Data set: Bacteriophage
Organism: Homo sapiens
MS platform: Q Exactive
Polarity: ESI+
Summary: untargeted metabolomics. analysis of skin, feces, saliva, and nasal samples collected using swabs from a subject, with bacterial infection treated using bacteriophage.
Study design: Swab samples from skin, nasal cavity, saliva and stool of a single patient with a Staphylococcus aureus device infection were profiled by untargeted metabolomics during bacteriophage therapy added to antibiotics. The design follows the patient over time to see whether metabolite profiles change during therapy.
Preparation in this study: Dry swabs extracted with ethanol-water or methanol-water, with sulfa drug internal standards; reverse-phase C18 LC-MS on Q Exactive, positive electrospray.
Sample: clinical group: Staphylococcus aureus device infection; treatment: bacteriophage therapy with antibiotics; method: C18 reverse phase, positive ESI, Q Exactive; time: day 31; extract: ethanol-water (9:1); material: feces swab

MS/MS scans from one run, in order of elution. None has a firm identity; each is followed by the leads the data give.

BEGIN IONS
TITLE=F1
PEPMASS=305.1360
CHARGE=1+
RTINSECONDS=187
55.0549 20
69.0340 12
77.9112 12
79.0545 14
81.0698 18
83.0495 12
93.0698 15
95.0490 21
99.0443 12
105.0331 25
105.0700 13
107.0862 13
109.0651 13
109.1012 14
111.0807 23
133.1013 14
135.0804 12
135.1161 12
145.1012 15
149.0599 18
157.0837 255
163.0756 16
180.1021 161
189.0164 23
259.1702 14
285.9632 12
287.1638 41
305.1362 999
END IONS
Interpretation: Tentative composition C15H22NaO5+. Estimated probability 0.80.
Peaks:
  m/z 55.0549 C4H7+
  m/z 69.0340 C4H5O+
  m/z 79.0545 C6H7+
  m/z 81.0698 C6H9+
  m/z 83.0495 C5H7O+
  m/z 93.0698 C7H9+
  m/z 95.0490 C6H7O+
  m/z 99.0443 C5H7O2+
  m/z 105.0331 C7H5O+
  m/z 105.0700 C8H9+
  m/z 107.0862 C8H11+
  m/z 109.0651 C7H9O+
  m/z 109.1012 C8H13+
  m/z 111.0807 C7H11O+
  m/z 133.1013 C10H13+
  m/z 135.0804 C9H11O+
  m/z 135.1161 C10H15+
  m/z 145.1012 C11H13+
  m/z 149.0599 C9H9O2+
  m/z 157.0837 C6H14NaO3+
  m/z 163.0756 C10H11O2+
  m/z 189.0164 C8H6NaO4+
  m/z 305.1362 C15H22NaO5+ (precursor)

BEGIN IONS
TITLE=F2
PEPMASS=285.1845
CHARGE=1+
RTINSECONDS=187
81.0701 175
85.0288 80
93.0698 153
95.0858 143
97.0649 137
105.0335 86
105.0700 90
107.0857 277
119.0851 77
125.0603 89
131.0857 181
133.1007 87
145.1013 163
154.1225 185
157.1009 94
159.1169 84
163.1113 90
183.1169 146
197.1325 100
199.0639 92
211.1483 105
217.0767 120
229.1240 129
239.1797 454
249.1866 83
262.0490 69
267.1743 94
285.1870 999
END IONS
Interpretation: Losses from the precursor: H2O to 267.1743, CH2O2 to 239.1797. Low-mass fragments fit 159.1169 C12H15+, 157.1009 C12H13+, 145.1013 C11H13+, 133.1007 C10H13+, 131.0857 C10H11+, 125.0603 C7H9O2+, 119.0851 C9H11+, 107.0857 C8H11+, 105.0700 C8H9+, 97.0649 C6H9O+, 95.0858 C7H11+, 93.0698 C7H9+, 85.0288 C4H5O2+, 81.0701 C6H9+.

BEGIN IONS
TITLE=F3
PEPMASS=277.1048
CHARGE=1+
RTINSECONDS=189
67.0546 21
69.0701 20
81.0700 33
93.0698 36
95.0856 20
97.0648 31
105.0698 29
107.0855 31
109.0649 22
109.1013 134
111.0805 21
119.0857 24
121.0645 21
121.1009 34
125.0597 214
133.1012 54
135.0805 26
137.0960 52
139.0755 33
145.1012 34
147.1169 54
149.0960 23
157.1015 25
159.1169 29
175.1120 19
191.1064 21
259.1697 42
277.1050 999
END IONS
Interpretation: Likely formula C13H18O5 ([M+Na]+, ion C13H18NaO5+). Estimated probability 0.81.
Peaks:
  m/z 67.0546 C5H7+
  m/z 69.0701 C5H9+
  m/z 81.0700 C6H9+
  m/z 93.0698 C7H9+
  m/z 95.0856 C7H11+
  m/z 97.0648 C6H9O+
  m/z 105.0698 C8H9+
  m/z 107.0855 C8H11+
  m/z 109.0649 C7H9O+
  m/z 109.1013 C8H13+
  m/z 111.0805 C7H11O+
  m/z 119.0857 C9H11+
  m/z 121.0645 C8H9O+
  m/z 121.1009 C9H13+
  m/z 125.0597 C7H9O2+
  m/z 133.1012 C10H13+
  m/z 135.0805 C9H11O+
  m/z 137.0960 C9H13O+
  m/z 139.0755 C8H11O2+
  m/z 145.1012 C11H13+
  m/z 147.1169 C11H15+
  m/z 149.0960 C10H13O+
  m/z 157.1015 C12H13+
  m/z 159.1169 C12H15+
  m/z 175.1120 C12H15O+
  m/z 191.1064 C12H15O2+ loss of CH3NaO3
  m/z 277.1050 C13H18NaO5+ (precursor)

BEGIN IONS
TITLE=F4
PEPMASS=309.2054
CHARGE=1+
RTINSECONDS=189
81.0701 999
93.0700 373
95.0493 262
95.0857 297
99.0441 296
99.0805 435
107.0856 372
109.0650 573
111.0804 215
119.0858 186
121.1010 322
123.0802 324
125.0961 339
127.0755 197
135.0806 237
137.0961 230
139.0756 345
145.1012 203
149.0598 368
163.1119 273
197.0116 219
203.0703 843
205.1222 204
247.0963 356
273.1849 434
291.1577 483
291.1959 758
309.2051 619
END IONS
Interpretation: Tentative composition C18H29O4+. Estimated probability 0.89.
Peaks:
  m/z 81.0701 C6H9+
  m/z 93.0700 C7H9+
  m/z 95.0493 C6H7O+
  m/z 95.0857 C7H11+
  m/z 99.0441 C5H7O2+
  m/z 99.0805 C6H11O+
  m/z 107.0856 C8H11+
  m/z 109.0650 C7H9O+
  m/z 111.0804 C7H11O+
  m/z 119.0858 C9H11+
  m/z 121.1010 C9H13+
  m/z 123.0802 C8H11O+
  m/z 125.0961 C8H13O+
  m/z 127.0755 C7H11O2+
  m/z 135.0806 C9H11O+
  m/z 137.0961 C9H13O+
  m/z 139.0756 C8H11O2+
  m/z 145.1012 C11H13+
  m/z 149.0598 C9H9O2+
  m/z 163.1119 C11H15O+
  m/z 205.1222 C13H17O2+
  m/z 273.1849 C18H25O2+ loss of 2 H2O
  m/z 291.1959 C18H27O3+ loss of H2O
  m/z 309.2051 C18H29O4+ (precursor)

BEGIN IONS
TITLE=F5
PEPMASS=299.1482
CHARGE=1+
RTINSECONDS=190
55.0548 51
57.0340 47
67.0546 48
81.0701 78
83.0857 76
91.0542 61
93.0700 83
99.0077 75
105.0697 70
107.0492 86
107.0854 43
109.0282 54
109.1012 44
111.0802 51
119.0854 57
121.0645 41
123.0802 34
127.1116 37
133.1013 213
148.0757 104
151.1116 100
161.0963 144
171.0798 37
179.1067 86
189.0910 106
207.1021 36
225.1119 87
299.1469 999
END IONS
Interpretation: Losses from the precursor: C6H12O6 to 119.0854. Low-mass fragments fit 151.1116 C10H15O+, 133.1013 C10H13+, 127.1116 C8H15O+, 123.0802 C8H11O+, 121.0645 C8H9O+, 119.0854 C9H11+, 111.0802 C7H11O+, 109.1012 C8H13+, 109.0282 C6H5O2+, 107.0854 C8H11+, 107.0492 C7H7O+, 105.0697 C8H9+, 99.0077 C4H3O3+, 93.0700 C7H9+, 91.0542 C7H7+, 83.0857 C6H11+, 81.0701 C6H9+, 67.0546 C5H7+, 57.0340 C3H5O+, 55.0548 C4H7+. Ranked ion formulas (unconfirmed): C15H23O6+, score 0.38.

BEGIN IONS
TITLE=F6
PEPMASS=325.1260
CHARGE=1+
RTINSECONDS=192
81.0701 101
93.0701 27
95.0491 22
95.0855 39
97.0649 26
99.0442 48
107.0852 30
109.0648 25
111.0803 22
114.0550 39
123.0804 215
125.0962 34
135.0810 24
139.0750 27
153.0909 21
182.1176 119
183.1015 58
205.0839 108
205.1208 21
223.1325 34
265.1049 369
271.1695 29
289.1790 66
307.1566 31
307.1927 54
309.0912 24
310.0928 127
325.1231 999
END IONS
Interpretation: Losses from the precursor: C2H4O2 to 265.1049. Low-mass fragments fit 135.0810 C9H11O+, 125.0962 C8H13O+, 123.0804 C8H11O+, 114.0550 C5H8NO2+, 111.0803 C7H11O+, 109.0648 C7H9O+, 107.0852 C8H11+, 99.0442 C5H7O2+, 97.0649 C6H9O+, 95.0855 C7H11+, 95.0491 C6H7O+, 93.0701 C7H9+, 81.0701 C6H9+.

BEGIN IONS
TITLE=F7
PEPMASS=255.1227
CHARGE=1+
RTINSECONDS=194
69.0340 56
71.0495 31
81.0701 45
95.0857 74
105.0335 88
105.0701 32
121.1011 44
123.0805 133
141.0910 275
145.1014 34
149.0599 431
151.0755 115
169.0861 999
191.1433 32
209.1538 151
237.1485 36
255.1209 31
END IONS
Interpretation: Likely formula C13H18O5 ([M+H]+, ion C13H19O5+). Estimated probability 0.86.
Peaks:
  m/z 69.0340 C4H5O+
  m/z 81.0701 C6H9+
  m/z 95.0857 C7H11+
  m/z 105.0335 C7H5O+
  m/z 121.1011 C9H13+
  m/z 123.0805 C8H11O+
  m/z 141.0910 C8H13O2+
  m/z 149.0599 C9H9O2+
  m/z 151.0755 C9H11O2+
  m/z 169.0861 C9H13O3+ loss of C4H6O2
  m/z 255.1209 C13H19O5+ (precursor)

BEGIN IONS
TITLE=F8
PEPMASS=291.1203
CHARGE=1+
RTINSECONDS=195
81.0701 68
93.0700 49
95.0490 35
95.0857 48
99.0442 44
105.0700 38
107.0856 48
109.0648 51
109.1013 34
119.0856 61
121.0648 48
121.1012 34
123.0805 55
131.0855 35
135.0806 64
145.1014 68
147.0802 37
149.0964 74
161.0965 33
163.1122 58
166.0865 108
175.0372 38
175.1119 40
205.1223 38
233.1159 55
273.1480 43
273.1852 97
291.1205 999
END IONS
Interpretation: Tentative composition C14H20NaO5+. Estimated probability 0.57.
Peaks:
  m/z 81.0701 C6H9+
  m/z 93.0700 C7H9+
  m/z 95.0490 C6H7O+
  m/z 95.0857 C7H11+
  m/z 99.0442 C5H7O2+
  m/z 105.0700 C8H9+
  m/z 107.0856 C8H11+
  m/z 109.0648 C7H9O+
  m/z 109.1013 C8H13+
  m/z 119.0856 C9H11+
  m/z 121.0648 C8H9O+
  m/z 121.1012 C9H13+
  m/z 123.0805 C8H11O+
  m/z 131.0855 C10H11+
  m/z 135.0806 C9H11O+
  m/z 145.1014 C11H13+
  m/z 147.0802 C10H11O+
  m/z 149.0964 C10H13O+
  m/z 161.0965 C11H13O+
  m/z 163.1122 C11H15O+
  m/z 175.0372 C8H8NaO3+
  m/z 175.1119 C12H15O+
  m/z 205.1223 C13H17O2+ loss of CH3NaO3
  m/z 233.1159 C12H18NaO3+ loss of C2H2O2
  m/z 291.1205 C14H20NaO5+ (precursor)
